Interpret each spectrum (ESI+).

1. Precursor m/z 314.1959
165.0910 100 C10H13O2+
269.1384 55 C14H21O5+
251.1278 50 C14H19O4+
279.1224 44
297.1328 35
111.0441 34 C6H7O2+
233.1172 28 C14H17O3+
123.0803 23
261.1130 19
109.0649 16 C7H9O+
219.1016 16 C13H15O3+
205.1223 15 C13H17O2+
167.1064 12 C10H15O2+
187.1116 12 C13H15O+
125.0597 11 C7H9O2+
237.1118 11 C13H17O4+
121.1011 11
215.1066 10 C14H15O2+
173.0958 10
153.0545 10 C8H9O3+
101.0596 10 C5H9O2+
169.0861 8 C9H13O3+
-> Ion C16H28NO5+, likely [M+NH4]+ of C16H24O5; structure open. Observed at 296 s.

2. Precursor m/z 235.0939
235.0943 100 C11H16NaO4+ precursor
175.1117 14
111.0441 13 C6H7O2+
189.1271 12
217.1219 11
161.0961 9 C11H13O+
177.0912 9 C11H13O2+
133.1012 8
123.0805 7
193.1222 7
119.0855 6 C9H11+
109.0284 6 C6H5O2+
189.0908 6
147.1170 6
107.0854 5 C8H11+
217.0865 5
171.1164 5
193.9760 5
157.1011 5
149.0959 5 C10H13O+
175.0754 5 C11H11O2+
95.0855 5 C7H11+
-> The ion is C11H16NaO4+. This ion alone may not settle the call. Observed at 323 s.

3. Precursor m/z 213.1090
213.1097 100 C9H18NaO4+ precursor
135.0804 24 C9H11O+
163.0753 12
177.0909 10
121.1011 9
149.0961 8
107.0855 8 C8H11+
111.0804 7 C7H11O+
153.0908 7 C9H13O2+
195.1015 5
109.0647 4 C7H9O+
93.0699 4 C7H9+
123.0804 4
167.1067 4
121.0648 4 C8H9O+
95.0855 3 C7H11+
99.0440 3 C5H7O2+
131.0854 3
155.0703 3
125.0961 3 C8H13O+
163.1117 3
109.1011 2 C8H13+
-> Best ion formula, uncertain: C9H18NaO4+. Observed at 327 s.

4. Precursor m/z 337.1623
337.1620 100 C16H26NaO6+ precursor
249.1461 31 C13H22NaO3+
319.1525 16 C16H24NaO5+
223.0940 16 C10H16NaO4+
291.1573 12 C15H24NaO4+
273.1477 9
275.1617 8 C15H24NaO3+
125.0208 8 C4H6NaO3+
111.0052 6 C3H4NaO3+
123.0416 6 C5H8NaO2+
301.1429 6
231.1369 6
123.0802 4
109.0647 4 C7H9O+
217.1217 4 C14H17O2+
157.1008 4 C12H13+
245.1534 4 C16H21O2+
171.1167 3 C13H15+
213.1277 3 C15H17O+
291.1227 3
175.1111 3 C12H15O+
255.1375 3
-> Best ion formula, uncertain: C16H26NaO6+. This spectrum alone may not be enough to confirm it. Observed at 356 s.

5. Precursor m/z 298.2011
253.1433 100 C14H21O4+
113.0597 84 C6H9O2+
235.1327 57 C14H19O3+
123.0805 36
281.1384 31
263.1279 28
111.0442 25 C6H7O2+
217.1220 24 C14H17O2+
298.2038 23 C16H28NO4+ precursor
203.1069 19 C13H15O2+
175.1116 17
193.1221 16 C12H17O2+
109.0647 15 C7H9O+
221.1169 14 C13H17O3+
189.1267 13 C13H17O+
125.0595 11 C7H9O2+
245.1168 10
107.0855 10 C8H11+
173.1327 9 C13H17+
121.1014 9
238.1141 8
97.0648 8 C6H9O+
-> Best ion formula, uncertain: C16H28NO4+. Observed at 371 s.

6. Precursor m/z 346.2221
99.0440 100 C5H7O2+
97.0648 77 C6H9O+
113.0597 66 C6H9O2+
123.0804 59
111.0804 45 C7H11O+
157.0860 34 C8H13O3+
101.0597 34 C5H9O2+
109.0648 34 C7H9O+
311.1487 33
107.0854 32 C8H11+
153.0908 30 C9H13O2+
139.0753 26 C8H11O2+
95.0855 23 C7H11+
283.1545 23 C15H23O5+
329.1589 23
121.1011 23
311.1852 21 C17H27O5+
109.1012 21 C8H13+
137.0961 20
111.0441 20 C6H7O2+
115.0752 20 C6H11O2+
169.0859 19 C9H13O3+
-> Ion C17H32NO6+, likely [M+NH4]+ of C17H28O6; structure open. Observed at 379 s.

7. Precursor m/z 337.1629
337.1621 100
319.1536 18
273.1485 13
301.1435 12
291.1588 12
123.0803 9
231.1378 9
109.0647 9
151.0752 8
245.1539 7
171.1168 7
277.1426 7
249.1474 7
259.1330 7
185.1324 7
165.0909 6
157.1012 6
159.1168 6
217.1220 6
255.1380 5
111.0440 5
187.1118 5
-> Losses from the precursor: H2O to 319.1536, C2H4O2 to 277.1426. By mass alone: 171.1168 C13H15+, 159.1168 C12H15+, 157.1012 C12H13+, 111.0440 C6H7O2+, 109.0647 C7H9O+. Observed at 380 s.

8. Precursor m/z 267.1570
267.1569 100 C13H24NaO4+ precursor
205.1562 51 C12H22NaO+
123.0804 26
231.1379 23
249.1479 22
209.1171 22
109.0648 17 C7H9O+
189.1272 17 C13H17O+
203.1429 15
161.1325 15 C12H17+
163.1118 13 C11H15O+
113.0597 12 C6H9O2+
137.0960 12
119.0855 12 C9H11+
179.1065 11 C11H15O2+
121.1011 11
161.0960 11 C11H13O+
203.1065 11
221.1528 10
95.0855 10 C7H11+
249.1123 10
207.1379 9 C13H19O2+
-> Best ion formula, uncertain: C13H24NaO4+. This spectrum alone may not be enough to confirm it. Observed at 385 s.
Possible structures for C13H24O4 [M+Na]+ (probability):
- Brassylic acid, O=C(O)CCCCCCCCCCCC(=O)O 0.23
- CC(C)C(O)C1(C)CCC(C(=O)O)C(C)(C)O1 0.03
- other 0.74

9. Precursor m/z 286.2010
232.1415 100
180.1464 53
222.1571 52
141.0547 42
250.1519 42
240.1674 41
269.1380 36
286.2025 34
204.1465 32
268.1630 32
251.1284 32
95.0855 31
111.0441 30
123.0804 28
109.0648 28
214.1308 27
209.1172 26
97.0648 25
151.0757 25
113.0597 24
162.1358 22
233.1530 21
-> Best ion formula, uncertain: C15H28NO4+. Observed at 390 s.

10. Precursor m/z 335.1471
335.1465 100 C16H24NaO6+ precursor
275.1255 54 C14H20NaO4+
317.1741 22
247.1308 16 C13H20NaO3+
289.1425 11
317.1375 11
271.1690 8
271.1330 7
135.1166 7 C10H15+
243.1382 6 C16H19O2+
299.1641 6
229.1227 6 C15H17O2+
123.0804 6
289.1794 5
159.1169 5 C12H15+
109.0648 5 C7H9O+
145.1010 5 C11H13+
95.0854 5 C7H11+
119.0854 5 C9H11+
171.1168 5 C13H15+
97.0648 5 C6H9O+
187.1116 5 C13H15O+
-> Best ion formula, uncertain: C16H24NaO6+. This ion alone may not settle the call. Observed at 392 s.

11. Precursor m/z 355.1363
355.1358 100 C15H24NaO8+ precursor
183.0628 19 C7H12NaO4+
123.0804 16
109.0648 14 C7H9O+
169.0469 11 C6H10NaO4+
169.0860 9 C9H13O3+
187.0959 8 C9H15O4+
111.0440 8 C6H7O2+
97.0648 7 C6H9O+
209.0785 6 C9H14NaO4+
113.0596 6 C6H9O2+
109.1011 6 C8H13+
95.0855 6 C7H11+
107.0856 6 C8H11+
155.0701 6 C8H11O3+
151.0752 6 C9H11O2+
125.0596 5 C7H9O2+
153.0544 5 C8H9O3+
121.1011 5
139.0754 5 C8H11O2+
173.0805 5 C8H13O4+
137.0960 5
-> Best ion formula, uncertain: C15H24NaO8+. Observed at 415 s.

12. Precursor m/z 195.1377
163.0389 100
137.0961 57
121.1011 51
195.1378 24 C12H19O2+ precursor
177.1273 23 C12H17O+
135.1167 22 C10H15+
107.0855 17 C8H11+
149.1325 16 C11H17+
153.0909 15 C9H13O2+
119.0855 14 C9H11+
93.0699 14 C7H9+
111.0804 11 C7H11O+
159.1168 10 C12H15+
109.1012 10 C8H13+
135.0804 9 C9H11O+
95.0855 9 C7H11+
85.0649 6 C5H9O+
111.0440 5 C6H7O2+
149.0962 4 C10H13O+
137.1321 4 C10H17+
-> The ion is C12H19O2+. Observed at 416 s.

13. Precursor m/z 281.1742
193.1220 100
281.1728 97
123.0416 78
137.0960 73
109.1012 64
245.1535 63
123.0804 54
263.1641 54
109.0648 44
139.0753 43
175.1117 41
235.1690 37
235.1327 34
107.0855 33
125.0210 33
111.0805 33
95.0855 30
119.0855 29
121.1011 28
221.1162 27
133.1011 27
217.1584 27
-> Losses from the precursor: H2O to 263.1641, 2 H2O to 245.1535, CH2O2 to 235.1690, C2H6O to 235.1327. By mass alone: 139.0753 C8H11O2+, 119.0855 C9H11+, 111.0805 C7H11O+, 109.1012 C8H13+, 109.0648 C7H9O+, 107.0855 C8H11+, 95.0855 C7H11+. Observed at 429 s.

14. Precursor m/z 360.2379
99.0440 100 C5H7O2+
123.0804 72
97.0648 59 C6H9O+
113.0597 53 C6H9O2+
157.0860 38 C8H13O3+
121.1012 35
111.0804 34 C7H11O+
95.0855 26 C7H11+
101.0597 24 C5H9O2+
109.1012 22 C8H13+
325.2012 21 C18H29O5+
109.0648 21 C7H9O+
115.0755 20 C6H11O2+
107.0855 19 C8H11+
137.0961 18
149.0960 18 C10H13O+
127.0753 18 C7H11O2+
123.1168 17
167.1066 16 C10H15O2+
139.0753 15 C8H11O2+
307.1904 14 C18H27O4+
279.1956 14 C17H27O3+
-> Ion C18H34NO6+, likely [M+NH4]+ of C18H30O6; structure open. Observed at 430 s.

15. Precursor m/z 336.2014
97.0648 100 C6H9O+
131.0703 85 C6H11O3+
115.0754 55 C6H11O2+
101.0598 55 C5H9O2+
95.0855 48 C7H11+
99.0440 47 C5H7O2+
85.0649 45 C5H9O+
123.0805 38
141.0910 37 C8H13O2+
114.0678 17
111.0804 17 C7H11O+
99.0804 16 C6H11O+
183.1021 16 C10H15O3+
113.0596 15 C6H9O2+
142.0990 15
109.0647 13 C7H9O+
319.1545 12
189.1122 11 C9H17O4+
95.0493 11 C6H7O+
93.0699 10 C7H9+
107.0856 10 C8H11+
109.1013 10 C8H13+
-> Best ion formula, uncertain: C15H30NO7+. Observed at 435 s.

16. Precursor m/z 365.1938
365.1934 100 C18H30NaO6+ precursor
347.1842 17
193.0837 15 C9H14NaO3+
319.1890 10
123.0804 9
123.0415 9 C5H8NaO2+
277.1775 8 C15H26NaO3+
251.1248 8 C12H20NaO4+
303.1930 7 C17H28NaO3+
329.1748 7
107.0855 6 C8H11+
207.0997 6 C10H16NaO3+
109.0647 6 C7H9O+
223.0938 6 C10H16NaO4+
301.1792 6
97.0648 5 C6H9O+
95.0856 5 C7H11+
305.1366 5 C15H22NaO5+
181.0847 5
347.1473 5
121.1011 5
119.0853 5 C9H11+
-> Best ion formula, uncertain: C18H30NaO6+. This spectrum alone may not be enough to confirm it. Observed at 437 s.

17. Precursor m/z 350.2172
113.0596 100 C6H9O2+
97.0648 65 C6H9O+
99.0442 63 C5H7O2+
111.0804 56 C7H11O+
123.0805 53
333.1699 52
95.0855 49 C7H11+
315.1599 45
290.1458 36
109.0648 36 C7H9O+
109.1012 34 C8H13+
332.1912 32
85.0649 31 C5H9O+
121.1010 31
93.0700 31 C7H9+
107.0855 29 C8H11+
81.0700 28 C6H9+
101.0597 27 C5H9O2+
111.0441 26 C6H7O2+
332.1548 26
127.0753 25 C7H11O2+
159.0574 24
-> Best ion formula, uncertain: C16H32NO7+. Observed at 445 s.

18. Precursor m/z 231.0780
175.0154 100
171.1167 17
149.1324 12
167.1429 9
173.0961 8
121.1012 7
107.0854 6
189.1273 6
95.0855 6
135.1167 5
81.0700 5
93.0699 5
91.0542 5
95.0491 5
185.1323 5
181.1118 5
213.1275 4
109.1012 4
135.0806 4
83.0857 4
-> Losses from the precursor: C4H8 to 175.0154. By mass alone: 135.1167 C10H15+, 107.0854 C8H11+, 95.0855 C7H11+, 93.0699 C7H9+, 81.0700 C6H9+. Candidate ion formulas, none certain: C10H16O4P+ 0.12. Observed at 458 s.

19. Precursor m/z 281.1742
263.1627 100
281.1731 89 C16H25O4+ precursor
123.0804 62
135.0803 61 C9H11O+
235.1681 60
245.1536 52 C16H21O2+
264.1312 51
95.0855 45 C7H11+
123.0416 43
109.1011 38 C8H13+
167.0679 38
107.0855 32 C8H11+
121.1011 29
109.0648 29 C7H9O+
113.0597 26 C6H9O2+
137.0960 24
219.1720 24
159.1168 23 C12H15+
119.0855 23 C9H11+
227.1430 22 C16H19O+
133.1010 21
177.1275 21 C12H17O+
-> The ion is C16H25O4+. Observed at 461 s.

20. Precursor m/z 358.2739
358.2740 100 C23H36NO2+ precursor
97.0648 16 C6H9O+
109.1012 13 C8H13+
123.0803 11
95.0855 10 C7H11+
139.0752 10 C8H11O2+
113.0596 9 C6H9O2+
109.0648 8 C7H9O+
137.0961 8
99.0440 7 C5H7O2+
341.1965 6
169.0860 6
121.1010 6
111.0804 6 C7H11O+
107.0854 5 C8H11+
115.0753 5 C6H11O2+
123.1168 5
127.0752 5 C7H11O2+
99.0804 4 C6H11O+
323.1849 4
125.0597 4 C7H9O2+
305.2111 4
-> Ion C23H36NO2+, likely [M+H]+ of C23H35NO2; structure open. Observed at 501 s.

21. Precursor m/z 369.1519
369.1517 100 C16H26NaO8+ precursor
183.0627 35 C7H12NaO4+
187.0964 17 C9H15O4+
209.0785 9 C9H14NaO4+
123.0803 8
109.1012 7 C8H13+
155.0701 6 C8H11O3+
95.0855 6 C7H11+
107.0856 6 C8H11+
97.0648 5 C6H9O+
121.1011 5
109.0648 4 C7H9O+
137.0958 4
113.0595 4 C6H9O2+
119.0855 4 C9H11+
333.2051 3
123.1168 3
111.0805 3 C7H11O+
179.1064 3 C11H15O2+
139.0752 3 C8H11O2+
111.0441 3 C6H7O2+
93.0698 3 C7H9+
-> Best ion formula, uncertain: C16H26NaO8+. This spectrum alone may not be enough to confirm it. Observed at 512 s.

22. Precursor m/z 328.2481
265.1799 100 C16H25O3+
247.1694 69 C16H23O2+
283.1903 67 C16H27O4+
123.0804 60
109.1012 53 C8H13+
237.1850 44 C15H25O2+
97.0647 41 C6H9O+
137.0961 39
95.0854 37 C7H11+
219.1743 36 C15H23O+
111.0440 33 C6H7O2+
107.0855 33 C8H11+
121.1012 30
311.1854 28
275.1642 28
293.2111 27 C18H29O3+
111.0804 27 C7H11O+
293.1749 26
153.0911 25 C9H13O2+
328.2486 24 C18H34NO4+ precursor
99.0441 23 C5H7O2+
264.2040 23
-> Ion C18H34NO4+, likely [M+NH4]+ of C18H30O4; structure open. Observed at 522 s.

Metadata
Source given for the study: environmental samples
Acquired on: Q Exactive
Material: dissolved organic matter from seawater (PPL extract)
Extract: solid phase extraction (PPL), methanol
Method: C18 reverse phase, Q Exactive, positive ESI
Project: Lab ETNP 2017 and 2018
Tags: DOM, marine metabolomes
MassIVE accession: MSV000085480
